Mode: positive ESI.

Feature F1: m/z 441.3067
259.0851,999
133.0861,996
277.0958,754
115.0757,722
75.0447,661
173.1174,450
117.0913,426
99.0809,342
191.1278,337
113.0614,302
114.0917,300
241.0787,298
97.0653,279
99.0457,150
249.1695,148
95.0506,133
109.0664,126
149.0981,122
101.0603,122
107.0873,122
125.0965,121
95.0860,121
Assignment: Likely formula C21H44O9 ([M+H]+, ion C21H45O9+). This scan alone may not settle the call. Retention time: 194 s.
Assigned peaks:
  75.0447 C3H7O2+
  95.0860 C7H11+
  97.0653 C6H9O+
  99.0809 C6H11O+
  101.0603 C5H9O2+
  115.0757 C6H11O2+
  117.0913 C6H13O2+
  125.0965 C8H13O+
  173.1174 C9H17O3+
  191.1278 C9H19O4+
  249.1695 C12H25O5+ (C9H20O4 lost)

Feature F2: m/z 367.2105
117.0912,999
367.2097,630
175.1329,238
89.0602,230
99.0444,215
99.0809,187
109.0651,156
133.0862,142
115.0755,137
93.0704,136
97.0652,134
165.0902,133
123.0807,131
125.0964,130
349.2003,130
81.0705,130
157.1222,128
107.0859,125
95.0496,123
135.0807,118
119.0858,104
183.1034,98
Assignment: Likely formula C20H30O6 ([M+H]+, ion C20H31O6+). This scan alone may not settle the call. Retention time: 192 s.
Assigned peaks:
  81.0705 C6H9+
  89.0602 C4H9O2+
  93.0704 C7H9+
  95.0496 C6H7O+
  97.0652 C6H9O+
  99.0444 C5H7O2+
  99.0809 C6H11O+
  107.0859 C8H11+
  109.0651 C7H9O+
  115.0755 C6H11O2+
  117.0912 C6H13O2+
  119.0858 C9H11+
  123.0807 C8H11O+
  125.0964 C8H13O+
  135.0807 C9H11O+
  157.1222 C9H17O2+
  165.0902 C10H13O2+
  175.1329 C9H19O3+ (C11H12O3 lost)
  349.2003 C20H29O5+ (H2O lost)
  367.2097 C20H31O6+ (precursor)

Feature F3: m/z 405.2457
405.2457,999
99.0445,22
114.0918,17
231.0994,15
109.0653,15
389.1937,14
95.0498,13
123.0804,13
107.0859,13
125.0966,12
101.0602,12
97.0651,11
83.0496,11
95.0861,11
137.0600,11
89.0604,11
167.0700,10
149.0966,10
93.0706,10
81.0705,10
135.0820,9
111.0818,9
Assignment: Best ion formula, uncertain: C18H38NaO8+. This ion alone may not settle the call. Retention time: 193 s.

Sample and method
Source given for the study: environmental samples
Mass spectrometer: Q Exactive
Preparation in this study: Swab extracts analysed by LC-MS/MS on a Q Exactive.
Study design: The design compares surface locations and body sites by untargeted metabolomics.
Run details: material: car surface swab; area: Driver
Title: MS Human habitat Group 3
Repository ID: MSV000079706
